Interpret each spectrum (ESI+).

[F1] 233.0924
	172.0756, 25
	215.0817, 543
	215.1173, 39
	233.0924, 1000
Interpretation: C12H13N2O3+; most likely C12H12N2O3 as [M+H]+. No structure assigned. RT 205 s.
Fragment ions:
172.0756 C11H10NO+
215.0817 C12H11N2O2+
233.0924 C12H13N2O3+ precursor
Candidates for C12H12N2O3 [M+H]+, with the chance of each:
nalidixic acid, CCn1cc(C(=O)O)c(=O)c2ccc(C)nc21 (0.25)
COc1ccc2nc3n(c(=O)c2c1)CCC3O (0.07)
not listed (0.68)

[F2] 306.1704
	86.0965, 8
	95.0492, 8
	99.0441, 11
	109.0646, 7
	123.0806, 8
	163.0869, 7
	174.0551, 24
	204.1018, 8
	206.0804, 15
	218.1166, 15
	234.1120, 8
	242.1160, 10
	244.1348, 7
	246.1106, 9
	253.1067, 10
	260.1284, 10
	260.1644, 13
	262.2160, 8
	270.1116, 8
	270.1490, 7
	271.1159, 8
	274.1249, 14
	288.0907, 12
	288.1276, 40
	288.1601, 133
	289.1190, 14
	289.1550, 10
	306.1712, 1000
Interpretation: C17H24NO4+; most likely C17H23NO4 as [M+H]+. No structure assigned. RT 205 s.
Fragment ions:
86.0965 C5H12N+
95.0492 C6H7O+
99.0441 C5H7O2+
109.0646 C7H9O+
123.0806 C8H11O+
174.0551 C10H8NO2+
204.1018 C12H14NO2+
206.0804 C11H12NO3+
218.1166 C13H16NO2+
234.1120 C13H16NO3+
260.1284 C15H18NO3+
260.1644 C16H22NO2+
270.1490 C17H20NO2+
288.1601 C17H22NO3+
306.1712 C17H24NO4+ precursor

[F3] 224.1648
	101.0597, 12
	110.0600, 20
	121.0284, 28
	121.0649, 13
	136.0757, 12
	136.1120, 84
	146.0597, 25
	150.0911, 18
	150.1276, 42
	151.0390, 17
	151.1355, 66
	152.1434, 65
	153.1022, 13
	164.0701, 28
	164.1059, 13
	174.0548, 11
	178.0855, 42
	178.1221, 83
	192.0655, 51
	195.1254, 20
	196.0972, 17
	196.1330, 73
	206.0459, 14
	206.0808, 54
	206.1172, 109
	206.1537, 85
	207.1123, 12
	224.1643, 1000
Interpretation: C13H22NO2+; most likely C13H21NO2 as [M+H]+. No structure assigned. RT 207 s.
Fragment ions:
101.0597 C5H9O2+
110.0600 C6H8NO+
121.0284 C7H5O2+
121.0649 C8H9O+
136.0757 C8H10NO+
136.1120 C9H14N+
150.0911 C9H12NO+
150.1276 C10H16N+
152.1434 C10H18N+
178.1221 C11H16NO+
195.1254 C11H17NO2+•
196.1330 C11H18NO2+
206.1537 C13H20NO+
224.1643 C13H22NO2+ precursor

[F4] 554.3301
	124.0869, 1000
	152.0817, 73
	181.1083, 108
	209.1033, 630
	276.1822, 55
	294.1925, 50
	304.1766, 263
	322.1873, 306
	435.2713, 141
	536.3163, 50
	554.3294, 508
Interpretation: C25H44N7O7+; most likely C25H43N7O7 as [M+H]+. No structure assigned. Likely class: Polypeptides. RT 209 s.
Fragment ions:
124.0869 C6H10N3+
152.0817 C7H10N3O+
181.1083 C8H13N4O+
209.1033 C9H13N4O2+
276.1822 C14H22N5O+
294.1925 C14H24N5O2+
304.1766 C15H22N5O2+
322.1873 C15H24N5O3+
435.2713 C21H35N6O4+
554.3294 C25H44N7O7+ precursor

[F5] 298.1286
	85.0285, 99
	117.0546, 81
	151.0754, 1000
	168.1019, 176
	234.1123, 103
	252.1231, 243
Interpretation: Tentatively COc1cc(CCNC(CCC(=O)O)C(=O)O)ccc1O or a related isomer (C14H19NO6, [M+H]+). RT 210 s.
Fragment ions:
85.0285 C4H5O2+
117.0546 C5H9O3+
151.0754 C9H11O2+
168.1019 C9H14NO2+
234.1123 C13H16NO3+
252.1231 C13H18NO4+

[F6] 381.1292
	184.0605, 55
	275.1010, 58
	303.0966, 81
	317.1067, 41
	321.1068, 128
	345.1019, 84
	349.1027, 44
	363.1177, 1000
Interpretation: C17H21N2O8+; most likely C17H20N2O8 as [M+H]+. No structure assigned. This scan alone may not settle the call. RT 211 s.
Fragment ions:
184.0605 C8H10NO4+
303.0966 C15H15N2O5+
349.1027 C16H17N2O7+
363.1177 C17H19N2O7+

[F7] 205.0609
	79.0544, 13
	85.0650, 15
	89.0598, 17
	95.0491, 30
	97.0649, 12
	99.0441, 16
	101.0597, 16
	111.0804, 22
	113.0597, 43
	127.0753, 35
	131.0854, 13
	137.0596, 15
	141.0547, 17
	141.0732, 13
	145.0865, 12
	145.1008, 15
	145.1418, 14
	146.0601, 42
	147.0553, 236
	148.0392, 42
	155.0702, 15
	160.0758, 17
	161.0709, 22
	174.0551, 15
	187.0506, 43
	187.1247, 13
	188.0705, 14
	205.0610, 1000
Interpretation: Tentatively O=C(O)Cn1cnc2ccccc2c1=O or a related isomer (C10H8N2O3, [M+H]+). Likely class: Diazanaphthalenes. RT 212 s.
Fragment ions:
79.0544 C6H7+
95.0491 C6H7O+
137.0596 C8H9O2+
146.0601 C9H8NO+
147.0553 C8H7N2O+
148.0392 C8H6NO2+
161.0709 C9H9N2O+
187.0506 C10H7N2O2+
205.0610 C10H9N2O3+ precursor
Candidates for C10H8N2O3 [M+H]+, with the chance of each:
O=C(O)Cn1cnc2ccccc2c1=O (0.27)
not listed (0.73)

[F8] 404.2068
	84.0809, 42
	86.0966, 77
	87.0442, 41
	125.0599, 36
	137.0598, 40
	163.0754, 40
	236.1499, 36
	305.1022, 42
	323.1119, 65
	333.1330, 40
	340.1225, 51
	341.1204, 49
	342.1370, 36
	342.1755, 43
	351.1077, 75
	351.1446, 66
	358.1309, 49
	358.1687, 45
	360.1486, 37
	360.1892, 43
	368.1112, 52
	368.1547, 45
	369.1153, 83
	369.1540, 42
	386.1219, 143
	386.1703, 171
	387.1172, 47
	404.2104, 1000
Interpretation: By mass alone: 137.0598 C8H9O2+, 125.0599 C7H9O2+, 87.0442 C4H7O2+, 86.0966 C5H12N+, 84.0809 C5H10N+. RT 214 s.

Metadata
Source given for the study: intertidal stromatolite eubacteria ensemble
MS platform: Q Exactive
Preparation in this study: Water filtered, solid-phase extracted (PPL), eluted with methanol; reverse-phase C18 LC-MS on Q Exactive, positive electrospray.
Sample metadata: method: C18 reverse phase, positive ESI, Q Exactive; extract: methanol (100%); setting: stromatolite barrage pool; material: pool water (dissolved organic matter); site: S8
Project: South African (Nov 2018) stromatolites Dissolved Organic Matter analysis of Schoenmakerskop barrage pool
